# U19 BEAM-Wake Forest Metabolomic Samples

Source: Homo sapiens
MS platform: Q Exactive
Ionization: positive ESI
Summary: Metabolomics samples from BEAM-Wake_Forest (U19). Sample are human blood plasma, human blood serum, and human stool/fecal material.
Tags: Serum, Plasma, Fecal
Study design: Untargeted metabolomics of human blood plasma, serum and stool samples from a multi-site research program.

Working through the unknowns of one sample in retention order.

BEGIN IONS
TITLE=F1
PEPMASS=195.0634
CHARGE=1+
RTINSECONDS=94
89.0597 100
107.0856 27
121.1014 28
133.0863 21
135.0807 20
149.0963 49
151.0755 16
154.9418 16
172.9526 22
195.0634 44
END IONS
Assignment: Tentative composition C8H12NaO4+. This ion alone may not settle the call.

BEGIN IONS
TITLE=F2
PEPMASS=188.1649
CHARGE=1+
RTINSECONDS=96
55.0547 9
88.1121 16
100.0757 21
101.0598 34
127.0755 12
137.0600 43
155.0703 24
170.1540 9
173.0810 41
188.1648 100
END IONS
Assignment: Likely formula C10H21NO2 ([M+H]+, ion C10H22NO2+).

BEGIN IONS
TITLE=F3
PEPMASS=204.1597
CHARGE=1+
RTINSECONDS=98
60.0449 100 C2H6NO+
69.0338 16 C4H5O+
72.0447 40 C3H6NO+
86.0602 31 C4H8NO+
123.0807 14 C8H11O+ (loss of C2H11NO2)
141.0915 14 C8H13O2+ (loss of C2H9NO)
168.1385 32 C10H18NO+ (loss of 2 H2O)
169.0861 18
178.0501 74
186.1494 16 C10H20NO2+ (loss of H2O)
END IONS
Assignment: Tentative composition C10H22NO3+.

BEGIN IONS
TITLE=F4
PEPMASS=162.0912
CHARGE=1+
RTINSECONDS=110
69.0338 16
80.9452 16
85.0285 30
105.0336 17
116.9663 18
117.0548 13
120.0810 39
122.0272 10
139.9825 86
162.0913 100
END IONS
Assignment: Tentative composition C10H12NO+. Some main peaks are unassigned, so the spectrum may be mixed.

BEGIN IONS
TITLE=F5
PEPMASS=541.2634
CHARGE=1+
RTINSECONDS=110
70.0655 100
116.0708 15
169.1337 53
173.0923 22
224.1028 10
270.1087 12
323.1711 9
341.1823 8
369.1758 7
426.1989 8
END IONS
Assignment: By mass alone: 173.0923 C7H13N2O3+, 169.1337 C9H17N2O+, 116.0708 C5H10NO2+, 70.0655 C4H8N+. Possible markers: 70.0655 (proline immonium). No formula scored well. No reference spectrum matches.

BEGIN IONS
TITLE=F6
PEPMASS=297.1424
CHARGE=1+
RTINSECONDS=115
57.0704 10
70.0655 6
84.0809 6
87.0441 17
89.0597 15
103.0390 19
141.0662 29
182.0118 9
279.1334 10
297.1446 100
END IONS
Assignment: By mass alone: 141.0662 C6H9N2O2+, 103.0390 C4H7O3+, 89.0597 C4H9O2+, 87.0441 C4H7O2+, 84.0809 C5H10N+, 70.0655 C4H8N+, 57.0704 C4H9+. Possible markers: 89.0597 (polyethylene glycol unit), 84.0809 (lysine or pipecolate immonium), 70.0655 (proline immonium). Formula candidates: C12H22N2NaO5+, score 0.43. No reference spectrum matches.

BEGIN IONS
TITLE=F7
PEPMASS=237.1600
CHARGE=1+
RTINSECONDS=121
89.0598 9
95.0491 7 C6H7O+
120.0810 10 C8H10N+
137.1077 13 C8H13N2+
163.0753 4 C10H11O2+ (loss of C3H10N2)
201.1126 9
219.1491 5 C13H19N2O+ (loss of H2O)
220.1333 5 C13H18NO2+ (loss of NH3)
221.1647 11
237.1595 100 C13H21N2O2+ (precursor)
END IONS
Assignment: Tentative composition C13H21N2O2+.

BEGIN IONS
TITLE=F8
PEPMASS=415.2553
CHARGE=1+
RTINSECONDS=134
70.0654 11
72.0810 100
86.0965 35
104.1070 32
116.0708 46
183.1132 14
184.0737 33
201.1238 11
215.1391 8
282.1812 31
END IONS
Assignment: By mass alone: 116.0708 C5H10NO2+, 104.1070 C5H14NO+, 86.0965 C5H12N+, 72.0810 C4H10N+, 70.0654 C4H8N+. Possible markers: 104.1070 (choline). Formula candidates: C19H35N4O6+, score 0.43. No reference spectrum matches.

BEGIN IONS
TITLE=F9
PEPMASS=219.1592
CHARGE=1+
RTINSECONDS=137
71.0494 62 C4H7O+
73.0650 64 C4H9O+
93.0699 42 C7H9+
95.0855 56 C7H11+
97.0649 96 C6H9O+
99.0441 44 C5H7O2+
99.0805 72 C6H11O+
183.1020 100
183.1383 97 C11H19O2+ (loss of 2 H2O)
184.1052 41
END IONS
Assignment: Likely formula C11H22O4 ([M+H]+, ion C11H23O4+).

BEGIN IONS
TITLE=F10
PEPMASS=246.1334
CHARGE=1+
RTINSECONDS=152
99.0441 45 C5H7O2+
123.0806 25 C8H11O+
133.1014 24 C10H13+
153.0911 100 C9H13O2+ (loss of C2H7NO3)
165.0911 30 C10H13O2+ (loss of CH7NO3)
169.0860 52 C9H13O3+ (loss of C2H7NO2)
183.1019 56 C10H15O3+ (loss of CH5NO2)
193.1227 56
211.1331 85
229.1070 33 C11H17O5+ (loss of NH3)
END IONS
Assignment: Likely formula C11H16O5 ([M+NH4]+, ion C11H20NO5+).

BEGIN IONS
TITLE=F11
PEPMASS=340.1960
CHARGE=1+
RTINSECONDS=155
70.0654 42
84.0809 42
86.0965 52
99.0441 39 C5H7O2+
116.0707 63
121.1014 50 C9H13+
149.0963 39 C10H13O+
167.1067 65 C10H15O2+
185.1176 42 C10H17O3+
305.1595 100 C14H25O7+ (loss of H2O + NH3)
END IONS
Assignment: Tentative composition C14H30NO8+.

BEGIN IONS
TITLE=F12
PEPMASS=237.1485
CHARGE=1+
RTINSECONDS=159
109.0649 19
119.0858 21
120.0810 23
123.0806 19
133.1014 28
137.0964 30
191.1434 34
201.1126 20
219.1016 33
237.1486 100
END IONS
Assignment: Precursor loses CH2O2 to 191.1434. By mass alone: 137.0964 C9H13O+, 133.1014 C10H13+, 123.0806 C8H11O+, 119.0858 C9H11+, 109.0649 C7H9O+. No formula scored well. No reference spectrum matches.

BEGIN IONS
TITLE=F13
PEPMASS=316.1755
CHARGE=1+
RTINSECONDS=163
86.0965 100
98.0965 35
99.0441 76 C5H7O2+
159.0916 37
183.1019 56 C10H15O3+
188.0709 81
201.1235 32
205.0973 46
265.1433 48
283.1540 45
END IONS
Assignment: Tentative composition C15H26NO6+.

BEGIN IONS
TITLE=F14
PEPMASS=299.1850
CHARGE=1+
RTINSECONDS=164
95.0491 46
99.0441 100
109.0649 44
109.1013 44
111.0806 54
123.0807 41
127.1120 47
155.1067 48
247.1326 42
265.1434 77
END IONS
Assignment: By mass alone: 155.1067 C9H15O2+, 127.1120 C8H15O+, 123.0807 C8H11O+, 111.0806 C7H11O+, 109.1013 C8H13+, 109.0649 C7H9O+, 99.0441 C5H7O2+, 95.0491 C6H7O+. No formula scored well. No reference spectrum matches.

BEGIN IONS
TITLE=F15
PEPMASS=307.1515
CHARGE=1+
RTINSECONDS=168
85.0648 6 C5H9O+
95.0855 6 C7H11+
99.0440 10 C5H7O2+
107.0855 6 C8H11+
109.0649 8 C7H9O+
123.0806 9 C8H11O+
125.0963 6 C8H13O+
133.1014 7 C10H13+
167.0679 6 C7H12NaO3+
307.1514 100 C15H24NaO5+ (precursor)
END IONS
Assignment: Likely formula C15H24O5 ([M+Na]+, ion C15H24NaO5+).

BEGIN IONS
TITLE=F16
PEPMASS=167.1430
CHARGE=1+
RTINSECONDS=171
81.0700 32 C6H9+ (loss of C5H10O)
84.9598 100
93.0699 43 C7H9+ (loss of C4H10O)
107.0856 89 C8H11+ (loss of C3H8O)
109.0649 45 C7H9O+ (loss of C4H10)
109.1013 44 C8H13+ (loss of C3H6O)
121.1014 56 C9H13+ (loss of C2H6O)
149.0962 42
149.1326 51 C11H17+ (loss of H2O)
167.1433 38 C11H19O+ (precursor)
END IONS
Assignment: The ion is C11H19O+.
Possible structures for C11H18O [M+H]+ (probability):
0.24 2,6,6-Trimethyl-1-cyclohexene-1-acetaldehyde, CC1=C(CC=O)C(C)(C)CCC1
0.76 not listed

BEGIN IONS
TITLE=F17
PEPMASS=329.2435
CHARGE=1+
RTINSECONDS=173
84.0809 43 C5H10N+
98.0965 100 C6H12N+
140.1073 13 C8H14NO+
142.0865 11 C7H12NO2+
171.1493 20 C9H19N2O+
184.0430 28
209.1175 13
215.1391 83 C10H19N2O3+
216.1428 10
329.2432 22 C17H33N2O4+ (precursor)
END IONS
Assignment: Tentative composition C17H33N2O4+.

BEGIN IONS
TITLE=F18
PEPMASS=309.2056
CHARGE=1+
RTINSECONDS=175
71.0858 91 C5H11+
99.0441 72 C5H7O2+
99.0805 61 C6H11O+
100.0757 49
107.0856 51 C8H11+
109.0649 62 C7H9O+
123.0806 57 C8H11O+
125.0963 55 C8H13O+
139.0505 100
165.0911 45 C10H13O2+
END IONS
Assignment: The ion is C18H29O4+.

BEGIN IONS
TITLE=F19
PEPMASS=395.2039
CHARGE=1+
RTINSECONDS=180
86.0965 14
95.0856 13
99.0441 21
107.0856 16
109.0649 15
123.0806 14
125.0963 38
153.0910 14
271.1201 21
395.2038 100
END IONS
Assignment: By mass alone: 125.0963 C8H13O+, 123.0806 C8H11O+, 109.0649 C7H9O+, 107.0856 C8H11+, 99.0441 C5H7O2+, 95.0856 C7H11+, 86.0965 C5H12N+. Possible markers: 86.0965 (leucine or isoleucine immonium). No formula scored well. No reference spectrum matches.

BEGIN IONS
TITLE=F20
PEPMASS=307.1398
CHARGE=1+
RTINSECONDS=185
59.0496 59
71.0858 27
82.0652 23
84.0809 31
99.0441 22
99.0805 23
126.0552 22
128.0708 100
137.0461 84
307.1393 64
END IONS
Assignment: Formula candidates: C14H19N4O4+, score 0.67. Top candidate: [M+H]+ of C14H18N4O4. If C14H19N4O4+: fragments: 137.0461 C5H5N4O+, 128.0708 C6H10NO2+, 126.0552 C6H8NO2+, 99.0805 C6H11O+, 99.0441 C5H7O2+, 84.0809 C5H10N+, 82.0652 C5H8N+, 71.0858 C5H11+, 59.0496 C3H7O+. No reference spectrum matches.

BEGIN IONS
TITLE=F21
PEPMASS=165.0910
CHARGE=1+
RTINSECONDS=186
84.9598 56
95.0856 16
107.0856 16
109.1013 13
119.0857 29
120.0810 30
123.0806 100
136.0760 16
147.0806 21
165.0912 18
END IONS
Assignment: Precursor loses H2O to 147.0806, C2H2O to 123.0806, CH2O2 to 119.0857. By mass alone: 136.0760 C8H10NO+, 123.0806 C8H11O+, 120.0810 C8H10N+, 119.0857 C9H11+, 109.1013 C8H13+, 107.0856 C8H11+, 95.0856 C7H11+. Possible markers: 136.0760 (tyrosine immonium), 120.0810 (phenylalanine immonium). No formula scored well. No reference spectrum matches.

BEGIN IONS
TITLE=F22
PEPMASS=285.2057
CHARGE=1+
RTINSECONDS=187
97.0648 39 C6H9O+
125.0599 100 C7H9O2+
127.0756 58 C7H11O2+
163.1117 47
181.1224 44 C11H17O2+
207.1492 41
209.1174 71
249.1849 41 C16H25O2+ (loss of 2 H2O)
251.1278 83
269.1383 88
END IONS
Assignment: Tentative composition C16H29O4+.

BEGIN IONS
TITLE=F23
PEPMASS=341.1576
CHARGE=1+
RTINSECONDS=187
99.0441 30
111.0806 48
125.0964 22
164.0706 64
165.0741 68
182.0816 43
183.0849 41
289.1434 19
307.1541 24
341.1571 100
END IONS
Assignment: By mass alone: 125.0964 C8H13O+, 111.0806 C7H11O+, 99.0441 C5H7O2+. No formula scored well. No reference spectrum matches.

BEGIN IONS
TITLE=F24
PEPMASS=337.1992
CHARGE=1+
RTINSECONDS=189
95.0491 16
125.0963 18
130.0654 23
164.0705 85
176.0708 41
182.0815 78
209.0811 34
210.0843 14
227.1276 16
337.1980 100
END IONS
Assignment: Tentative composition C17H30NaO5+. This ion alone may not settle the call. Some main peaks are unassigned, so the spectrum may be mixed.

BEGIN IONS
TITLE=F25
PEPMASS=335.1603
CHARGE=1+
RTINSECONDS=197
95.0491 16 C6H7O+
95.0856 17 C7H11+
99.0441 23 C5H7O2+
143.0706 18 C7H11O3+
210.1128 49 C11H16NO3+
257.1285 77 C15H17N2O2+ (loss of C2H6O3)
285.1234 100 C16H17N2O3+ (loss of CH6O2)
286.1267 20
302.1625 66
303.1341 67 C16H19N2O4+ (loss of CH4O)
END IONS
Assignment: Tentative composition C17H23N2O5+.

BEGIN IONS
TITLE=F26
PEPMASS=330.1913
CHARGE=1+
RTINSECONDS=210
95.0856 25 C7H11+
125.0600 25 C7H9O2+
125.0963 32 C8H13O+
127.0756 100 C7H11O2+
169.0860 79 C9H13O3+
173.0810 48 C8H13O4+
209.1175 44 C12H17O3+
263.0365 93
291.0313 65
313.1647 36 C16H25O6+ (loss of NH3)
END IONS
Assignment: Likely formula C16H24O6 ([M+NH4]+, ion C16H28NO6+).

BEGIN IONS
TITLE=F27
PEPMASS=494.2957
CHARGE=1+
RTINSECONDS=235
107.0856 39 C8H11+
109.1013 37 C8H13+
125.0963 60 C8H13O+
133.1015 75 C10H13+
151.1117 48 C10H15O+
215.1275 41 C11H19O4+
227.1278 100 C12H19O4+
245.1384 65 C12H21O5+
253.1431 38 C14H21O4+
459.2589 36 C23H39O9+ (loss of H2O + NH3)
END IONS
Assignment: Tentative composition C23H44NO10+.

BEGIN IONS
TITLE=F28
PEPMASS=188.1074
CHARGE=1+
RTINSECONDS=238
72.0811 5 C4H10N+
81.0700 4 C6H9+
86.0965 3
105.0700 3
111.0805 4
123.0806 4 C8H11O+ (loss of C4H3N)
125.0964 6
146.0967 100 C10H12N+ (loss of C2H2O)
147.0999 11
188.1073 23 C12H14NO+ (precursor)
END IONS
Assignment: Tentative composition C12H14NO+. This spectrum alone may not be enough to confirm it.

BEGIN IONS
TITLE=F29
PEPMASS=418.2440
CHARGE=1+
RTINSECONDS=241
95.0856 5 C7H11+
107.0856 21 C8H11+
121.1014 4 C9H13+
125.0963 5 C8H13O+
149.0962 4 C10H13O+
167.1068 100 C10H15O2+
168.1102 9
189.1126 6 C9H17O4+
195.1022 7 C11H15O3+
213.1125 12 C11H17O4+
END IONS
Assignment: Likely formula C20H32O8 ([M+NH4]+, ion C20H36NO8+).

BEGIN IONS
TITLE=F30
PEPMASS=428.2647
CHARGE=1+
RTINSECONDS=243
81.0700 64 C6H9+
93.0700 82 C7H9+
95.0856 66 C7H11+
99.0441 100 C5H7O2+
101.0598 67 C5H9O2+
107.0857 71 C8H11+
119.0858 58 C9H11+
123.0806 71 C8H11O+
125.0964 66 C8H13O+
183.1019 59 C10H15O3+
END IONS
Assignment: Likely formula C22H34O7 ([M+NH4]+, ion C22H38NO7+).

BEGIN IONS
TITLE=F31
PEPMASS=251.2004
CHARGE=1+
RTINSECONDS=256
67.0546 42 C5H7+
81.0701 100 C6H9+
93.0699 62 C7H9+
95.0855 89 C7H11+
107.0856 52 C8H11+
109.1014 56 C8H13+
133.1016 38 C10H13+
147.1171 48 C11H15+
206.1539 38
251.2004 64 C16H27O2+ (precursor)
END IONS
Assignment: The ion is C16H27O2+. A better scan would help confirm this.

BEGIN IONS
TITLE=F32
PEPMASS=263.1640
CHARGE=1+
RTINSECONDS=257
59.0496 26 C3H7O+
99.0441 33 C5H7O2+
109.0651 25 C7H9O+
151.0758 29 C9H11O2+
161.1325 100 C12H17+
163.1116 40 C11H15O+
165.0913 25 C10H13O2+ (loss of C6H10O)
183.1019 32 C10H15O3+ (loss of C6H8)
193.0864 34 C11H13O3+ (loss of C5H10)
263.1638 32 C16H23O3+ (precursor)
END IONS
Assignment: Likely formula C16H22O3 ([M+H]+, ion C16H23O3+).

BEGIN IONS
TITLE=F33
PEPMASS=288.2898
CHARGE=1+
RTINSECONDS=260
57.0704 19 C4H9+
69.0702 9 C5H9+
71.0858 11 C5H11+
81.0700 10 C6H9+
88.0758 18 C4H10NO+
95.0856 9 C7H11+
106.0864 31 C4H12NO2+
109.1014 8 C8H13+
242.2478 28 C15H32NO+ (loss of C2H6O)
288.2897 100 C17H38NO2+ (precursor)
END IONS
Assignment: Tentative composition C17H38NO2+.
Possible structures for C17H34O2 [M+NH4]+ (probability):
0.26 Methyl hexadecanoate, CCCCCCCCCCCCCCCC(=O)OC
0.20 FA 17:0, CCCCCCCCCCCCCCCCC(=O)O
0.54 not listed

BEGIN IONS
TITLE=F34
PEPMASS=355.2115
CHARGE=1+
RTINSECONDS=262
81.0701 11 C6H9+
93.0699 10 C7H9+
95.0855 11 C7H11+
107.0856 68 C8H11+
121.1014 14 C9H13+
125.0965 16 C8H13O+
149.0962 16 C10H13O+
167.1068 100 C10H15O2+
168.1102 9
189.1126 9 C9H17O4+
END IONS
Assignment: Likely formula C19H30O6 ([M+H]+, ion C19H31O6+).
